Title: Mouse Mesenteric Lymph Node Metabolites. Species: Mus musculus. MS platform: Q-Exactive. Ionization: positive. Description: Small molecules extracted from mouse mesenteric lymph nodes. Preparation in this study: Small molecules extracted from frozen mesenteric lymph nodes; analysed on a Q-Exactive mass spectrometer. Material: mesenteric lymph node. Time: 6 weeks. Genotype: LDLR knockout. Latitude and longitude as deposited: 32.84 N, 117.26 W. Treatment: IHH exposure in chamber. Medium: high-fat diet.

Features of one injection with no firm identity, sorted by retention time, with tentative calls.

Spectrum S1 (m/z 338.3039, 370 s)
{[338.305, 10000] [C21H40NO2+ precursor] [307.244, 448] [306.282, 533] [306.247, 2015] [297.278, 404] [C19H37O2+ loss of C2H3N] [278.252, 432] [265.252, 1754] [C18H33O+ loss of C3H7NO] [248.245, 576] [247.242, 2178] [C18H31+ loss of C3H9NO2] [191.180, 487] [C14H23+ loss of C7H17NO2] [177.164, 479] [C13H21+ loss of C8H19NO2] [163.148, 867] [C12H19+ loss of C9H21NO2] [153.130, 413] [149.133, 1534] [C11H17+ loss of C10H23NO2] [139.114, 395] [137.133, 456] [C10H17+] [135.117, 2175] [C10H15+] [125.096, 649] [C8H13O+] [123.117, 960] [C9H15+] [121.101, 2032] [C9H13+] [111.117, 943] [C8H15+] [111.080, 666] [C7H11O+] [109.101, 1665] [C8H13+] [107.086, 1029] [C8H11+] [97.101, 2321] [C7H13+] [97.065, 826] [C6H9O+] [95.086, 2422] [C7H11+] [93.070, 969] [C7H9+] [85.101, 654] [C6H13+] [83.086, 2480] [C6H11+] [81.070, 2476] [C6H9+] [71.086, 975] [C5H11+] [69.070, 2349] [C5H9+] [67.055, 1151] [C5H7+] [57.070, 1635] [C4H9+] [55.055, 875] [C4H7+]}
Call: Tentative composition C21H40NO2+. This spectrum alone may not be enough to confirm it.

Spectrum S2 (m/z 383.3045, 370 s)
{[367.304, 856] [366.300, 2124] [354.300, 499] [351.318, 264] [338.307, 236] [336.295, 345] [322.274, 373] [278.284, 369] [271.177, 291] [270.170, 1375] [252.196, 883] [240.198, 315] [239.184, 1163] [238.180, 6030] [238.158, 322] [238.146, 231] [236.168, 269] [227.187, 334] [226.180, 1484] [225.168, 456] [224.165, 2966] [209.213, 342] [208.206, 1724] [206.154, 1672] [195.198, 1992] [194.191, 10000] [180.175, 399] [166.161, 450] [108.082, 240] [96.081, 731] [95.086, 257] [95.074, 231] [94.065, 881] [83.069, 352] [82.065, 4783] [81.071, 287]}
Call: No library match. No formula scored well. Small ions: 96.081 C6H10N+, 94.065 C6H8N+, 82.065 C5H8N+.

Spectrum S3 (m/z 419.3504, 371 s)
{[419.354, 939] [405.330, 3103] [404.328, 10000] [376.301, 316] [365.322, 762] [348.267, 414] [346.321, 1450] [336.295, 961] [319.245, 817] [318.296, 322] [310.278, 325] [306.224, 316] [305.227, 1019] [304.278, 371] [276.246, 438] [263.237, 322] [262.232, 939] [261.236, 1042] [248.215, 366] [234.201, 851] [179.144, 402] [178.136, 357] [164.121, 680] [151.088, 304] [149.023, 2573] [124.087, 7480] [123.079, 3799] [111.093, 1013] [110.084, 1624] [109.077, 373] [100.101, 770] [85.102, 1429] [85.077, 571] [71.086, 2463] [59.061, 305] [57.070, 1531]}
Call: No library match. No formula scored well. Small ions: 85.102 C6H13+, 85.077 C4H9N2+, 71.086 C5H11+, 57.070 C4H9+.

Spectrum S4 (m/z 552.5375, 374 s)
{[552.536, 10000] [C35H70NO3+ precursor] [310.281, 1769] [309.278, 6685] [C20H37O2+] [299.313, 190] [298.310, 863] [C19H40NO+] [288.289, 291] [282.250, 250] [281.247, 1078] [C18H33O2+] [271.282, 1493] [270.279, 7397] [C17H36NO+] [133.086, 204] [121.101, 188] [109.101, 254] [106.086, 417] [C4H12NO2+] [102.092, 664] [C5H12NO+] [97.101, 341] [C7H13+] [95.086, 481] [C7H11+] [89.079, 186] [89.060, 313] [88.076, 3735] [C4H10NO+] [85.101, 326] [C6H13+] [83.086, 545] [C6H11+] [81.070, 301] [C6H9+] [71.086, 543] [C5H11+] [70.065, 763] [C4H8N+] [69.070, 627] [C5H9+] [67.055, 265] [57.070, 739] [C4H9+] [55.055, 264]}
Call: Tentative composition C35H70NO3+.

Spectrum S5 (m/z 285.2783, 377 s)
{[285.278, 10000] [C18H37O2+ precursor] [263.893, 593] [261.899, 1747] [244.239, 1704] [243.236, 1953] [238.882, 549] [235.899, 1322] [233.903, 1821] [149.135, 390] [135.118, 445] [131.108, 541] [121.102, 1063] [C9H13+ loss of C9H24O2] [118.969, 474] [117.091, 2375] [C6H13O2+ loss of C12H24] [116.974, 1478] [115.077, 483] [111.118, 377] [C8H15+ loss of C10H22O2] [111.082, 511] [110.073, 453] [109.102, 455] [C8H13+ loss of C10H24O2] [103.076, 4219] [C5H11O2+ loss of C13H26] [97.102, 1263] [C7H13+ loss of C11H24O2] [95.087, 1494] [C7H11+ loss of C11H26O2] [89.060, 460] [85.101, 2234] [C6H13+] [83.087, 2289] [C6H11+] [81.071, 1678] [C6H9+] [73.066, 466] [C4H9O+] [71.086, 4509] [C5H11+] [69.070, 3254] [C5H9+] [67.055, 372] [C5H7+] [59.050, 544] [C3H7O+] [58.074, 408] [57.070, 7812] [C4H9+] [57.034, 403] [C3H5O+] [55.055, 766] [C4H7+]}
Call: [M+H]+ of C18H36O2; probably stearic acid, CCCCCCCCCCCCCCCCCC(=O)O or a near isomer.
Structure candidates for C18H36O2 [M+H]+, most likely first: stearic acid, CCCCCCCCCCCCCCCCCC(=O)O: 49%; ethyl hexadecanoate, CCCCCCCCCCCCCCCC(=O)OCC: 6%; not listed: 45%

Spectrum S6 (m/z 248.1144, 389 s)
{[221.124, 296] [220.120, 3503] [C10H14N5O+ loss of CO] [207.088, 1343] [C9H11N4O2+ loss of C2H3N] [205.123, 386] [202.112, 765] [192.128, 220] [191.133, 225] [180.099, 800] [179.093, 9526] [C8H11N4O+ loss of C3H3NO] [165.080, 742] [163.099, 376] [162.086, 1208] [161.082, 10000] [C8H9N4+ loss of C3H5NO2] [138.105, 274] [138.087, 252] [137.082, 6006] [C6H9N4+ loss of C5H5NO2] [136.089, 318] [136.063, 222] [135.119, 212] [124.087, 2856] [C6H10N3+ loss of C5H4N2O2] [122.073, 289] [120.057, 309] [112.088, 274] [111.093, 275] [110.072, 349] [109.077, 367] [97.077, 265] [95.061, 632] [C5H7N2+ loss of C6H7N3O2] [85.076, 288] [81.071, 220] [56.050, 231]}
Call: Tentative composition C11H14N5O2+.

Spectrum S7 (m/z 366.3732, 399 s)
{[366.373, 10000] [C24H48NO+ precursor] [350.355, 959] [349.351, 3455] [332.341, 590] [331.341, 2766] [309.280, 671] [184.172, 662] [183.187, 752] [163.150, 694] [149.135, 2299] [142.124, 602] [139.114, 679] [135.117, 2915] [C10H15+] [128.108, 948] [C7H14NO+] [125.097, 656] [C8H13O+] [123.118, 1678] [C9H15+] [121.101, 3340] [C9H13+] [114.093, 1949] [111.117, 3484] [C8H15+] [111.081, 994] [C7H11O+] [109.102, 2939] [C8H13+] [107.086, 767] [C8H11+] [100.077, 878] [C5H10NO+] [97.101, 7188] [C7H13+] [97.066, 925] [C6H9O+] [95.086, 5298] [C7H11+] [93.071, 920] [C7H9+] [86.061, 728] [C4H8NO+] [85.102, 2231] [C6H13+] [83.086, 7681] [C6H11+] [81.071, 3794] [C6H9+] [71.086, 3770] [C5H11+] [69.070, 5156] [C5H9+] [67.055, 1874] [C5H7+] [57.070, 4680] [C4H9+] [55.055, 1808] [C4H7+]}
Call: Ion C24H48NO+, likely [M+H]+ of C24H47NO; structure open. Class: Fatty Acyls.

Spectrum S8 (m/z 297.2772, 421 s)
{[266.259, 810] [265.252, 5908] [C18H33O+ loss of CH4O] [257.252, 2466] [248.247, 872] [247.242, 8828] [C18H31+ loss of CH6O2] [191.183, 1692] [177.166, 1720] [165.166, 894] [163.148, 3462] [C12H19+ loss of C7H18O2] [150.138, 778] [149.133, 4866] [C11H17+ loss of C8H20O2] [139.113, 1027] [C9H15O+ loss of C10H22O] [136.122, 1681] [135.117, 8198] [C10H15+ loss of C9H22O2] [125.134, 750] [125.098, 1686] [123.117, 3374] [C9H15+ loss of C10H22O2] [122.105, 670] [121.102, 7803] [C9H13+ loss of C10H24O2] [111.117, 3486] [C8H15+ loss of C11H22O2] [111.082, 2681] [C7H11O+ loss of C12H26O] [109.101, 5156] [C8H13+ loss of C11H24O2] [107.086, 4272] [C8H11+ loss of C11H26O2] [97.101, 8945] [C7H13+] [97.066, 2231] [C6H9O+] [95.086, 7480] [C7H11+] [93.070, 3516] [C7H9+] [85.101, 3738] [C6H13+] [83.086, 8384] [C6H11+] [81.070, 7017] [C6H9+] [79.055, 1783] [C6H7+] [71.086, 5225] [C5H11+] [69.070, 10000] [C5H9+] [67.055, 3101] [C5H7+] [57.070, 8081] [C4H9+] [55.055, 2622] [C4H7+]}
Call: A weak lead: FA 18:1 methyl ester, C19H36O2, [M+H]+.
